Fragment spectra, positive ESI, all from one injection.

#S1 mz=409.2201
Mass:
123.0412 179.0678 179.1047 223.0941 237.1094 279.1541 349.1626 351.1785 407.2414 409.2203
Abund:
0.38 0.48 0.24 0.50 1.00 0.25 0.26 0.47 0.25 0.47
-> Tentative formulas, best first: C20H34NaO7+ (83% of fragment height). Retention 11.4 min.

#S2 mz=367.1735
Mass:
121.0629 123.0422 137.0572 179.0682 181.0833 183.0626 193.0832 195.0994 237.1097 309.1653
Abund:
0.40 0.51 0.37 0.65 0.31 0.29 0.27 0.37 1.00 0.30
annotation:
[C6H10NaO+] [C5H8NaO2+] [C6H10NaO2+] [C8H12NaO3+ (C9H16O4 lost)] [C8H14NaO3+ (C9H14O4 lost)] [C7H12NaO4+ (C10H16O3 lost)] [C9H14NaO3+ (C8H14O4 lost)] [C9H16NaO3+ (C8H12O4 lost)] [C11H18NaO4+ (C6H10O3 lost)] [C15H26NaO5+ (C2H2O2 lost)]
-> Likely formula C17H28O7 ([M+Na]+, ion C17H28NaO7+). This scan alone may not settle the call. (p = 0.79). Retention 11.5 min.

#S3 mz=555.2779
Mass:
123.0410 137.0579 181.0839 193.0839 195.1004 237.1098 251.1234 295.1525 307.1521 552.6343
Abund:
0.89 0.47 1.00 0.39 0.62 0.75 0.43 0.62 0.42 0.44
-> Tentative formulas, best first: C26H44NaO11+ (83% of fragment height). Retention 11.5 min.

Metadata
Source: Ceratotherium simum simum
Mass spectrometer: maXis
Study design: Serum metabolomes of three rhinoceros species (black, greater one-horned, southern white) were profiled by untargeted LC-MS/MS. Serum was analysed undigested and after in vitro digestion, with blanks, pools and standards as controls.
Preparation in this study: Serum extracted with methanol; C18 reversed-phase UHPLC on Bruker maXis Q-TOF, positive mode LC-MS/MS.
Material: serum
Extract: methanol
Treatment: digested
Project: SD Zoo - Rhino serum - 2020
